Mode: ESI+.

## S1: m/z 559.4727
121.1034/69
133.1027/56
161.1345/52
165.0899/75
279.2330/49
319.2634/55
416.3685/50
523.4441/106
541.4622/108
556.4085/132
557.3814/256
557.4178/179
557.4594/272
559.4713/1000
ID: Ion formula probably C36H63O4+. Retention time: 11.2 min.

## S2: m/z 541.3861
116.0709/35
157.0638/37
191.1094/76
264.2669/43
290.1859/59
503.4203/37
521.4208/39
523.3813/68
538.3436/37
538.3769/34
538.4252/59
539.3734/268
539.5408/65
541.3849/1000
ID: Ion formula probably C34H53O5+. A better scan would help confirm this. Retention time: 11.0 min.

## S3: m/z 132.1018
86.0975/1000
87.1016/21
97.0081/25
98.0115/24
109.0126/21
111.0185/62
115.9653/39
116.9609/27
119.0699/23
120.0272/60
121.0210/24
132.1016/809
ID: Ion C6H14NO2+, likely [M+H]+ of C6H13NO2; structure open. Class: Carboxylic acids and derivatives. A better scan would help confirm this. (p = 0.87). Retention time: 11.1 min.
Assigned peaks: 86.0975 C5H12N+ (loss of CH2O2); 132.1016 C6H14NO2+ precursor
Ranked candidates for C6H13NO2 [M+H]+: Isoleucine, CCC(C)C(N)C(=O)O (0.27); Leucine, CC(C)CC(N)C(=O)O (0.05); other (0.68)

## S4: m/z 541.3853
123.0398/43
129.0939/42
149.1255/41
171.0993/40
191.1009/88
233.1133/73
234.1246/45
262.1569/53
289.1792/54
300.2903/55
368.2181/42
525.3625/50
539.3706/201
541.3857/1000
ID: Ion formula probably C34H53O5+. A better scan would help confirm this. Retention time: 11.0 min.

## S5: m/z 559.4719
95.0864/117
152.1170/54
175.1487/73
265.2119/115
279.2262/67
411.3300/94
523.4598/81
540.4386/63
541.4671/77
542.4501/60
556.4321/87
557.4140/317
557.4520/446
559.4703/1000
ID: Ion formula probably C36H63O4+. Retention time: 11.1 min.

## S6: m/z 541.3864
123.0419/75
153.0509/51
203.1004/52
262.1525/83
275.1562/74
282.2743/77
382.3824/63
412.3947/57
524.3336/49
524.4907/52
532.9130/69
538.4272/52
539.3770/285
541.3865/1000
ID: Ion formula probably C34H53O5+. A better scan would help confirm this. Retention time: 10.9 min.

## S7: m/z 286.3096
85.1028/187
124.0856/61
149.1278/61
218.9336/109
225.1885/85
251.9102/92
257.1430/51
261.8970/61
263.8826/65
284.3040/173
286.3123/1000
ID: The ion is C18H40NO+. A better scan would help confirm this. Retention time: 10.9 min.

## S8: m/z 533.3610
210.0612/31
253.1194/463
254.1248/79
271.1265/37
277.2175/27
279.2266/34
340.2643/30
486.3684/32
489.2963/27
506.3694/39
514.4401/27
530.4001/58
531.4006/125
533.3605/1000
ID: Ranked ion formulas (unconfirmed): C27H53N2O6S+, score 0.12. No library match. Retention time: 11.1 min.

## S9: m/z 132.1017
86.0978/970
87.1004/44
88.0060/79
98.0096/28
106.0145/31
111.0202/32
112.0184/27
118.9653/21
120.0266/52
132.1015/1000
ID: Ion formula probably C6H14NO2+. A better scan would help confirm this. Retention time: 11.1 min.

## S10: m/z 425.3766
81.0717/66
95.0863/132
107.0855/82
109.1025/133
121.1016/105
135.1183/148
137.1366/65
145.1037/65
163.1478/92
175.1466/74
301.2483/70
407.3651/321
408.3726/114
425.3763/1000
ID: The ion is C30H49O+. Retention time: 10.9 min.

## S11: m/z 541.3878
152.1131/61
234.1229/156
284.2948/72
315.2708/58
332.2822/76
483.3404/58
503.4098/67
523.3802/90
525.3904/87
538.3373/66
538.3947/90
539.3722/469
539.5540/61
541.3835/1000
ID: Ion formula probably C34H53O5+. A better scan would help confirm this. Retention time: 10.9 min.

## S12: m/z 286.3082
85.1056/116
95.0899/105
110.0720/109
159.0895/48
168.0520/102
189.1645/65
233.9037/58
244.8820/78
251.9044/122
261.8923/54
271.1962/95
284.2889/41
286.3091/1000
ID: Ion formula probably C18H40NO+. A better scan would help confirm this. Retention time: 11.0 min.

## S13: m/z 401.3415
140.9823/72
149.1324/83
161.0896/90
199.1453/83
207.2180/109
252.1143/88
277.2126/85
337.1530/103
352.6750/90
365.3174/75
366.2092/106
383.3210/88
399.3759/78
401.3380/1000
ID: Ion formula probably C27H45O2+. Retention time: 11.0 min.

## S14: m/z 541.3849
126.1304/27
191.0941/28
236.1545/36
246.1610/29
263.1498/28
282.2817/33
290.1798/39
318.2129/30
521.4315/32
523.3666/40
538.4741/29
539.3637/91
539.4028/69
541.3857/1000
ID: Ion formula probably C34H53O5+. A better scan would help confirm this. Retention time: 11.0 min.

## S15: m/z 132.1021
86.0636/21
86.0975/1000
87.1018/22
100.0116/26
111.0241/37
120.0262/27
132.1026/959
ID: Tentatively Leucine, CC(C)CC(N)C(=O)O or a related isomer (C6H13NO2, [M+H]+). Class: Carboxylic acids and derivatives. A better scan would help confirm this. (p = 0.58). Retention time: 11.1 min.
Assigned peaks: 86.0975 C5H12N+ (loss of CH2O2); 132.1026 C6H14NO2+ precursor
Ranked candidates for C6H13NO2 [M+H]+: Leucine, CC(C)CC(N)C(=O)O (0.58); Isoleucine, CCC(C)C(N)C(=O)O (0.05); other (0.37)

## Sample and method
Source: Mus musculus
MS platform: maXis
This injection: material: feces; time: 5 months; treatment: high-fat diet; strain: FVB; health: NASH driven HCC, TGFbrko; antibiotics: none; method: reverse phase C18, ESI positive, maXis Impact HD; extract: ethanol-water (9:1)
Dataset: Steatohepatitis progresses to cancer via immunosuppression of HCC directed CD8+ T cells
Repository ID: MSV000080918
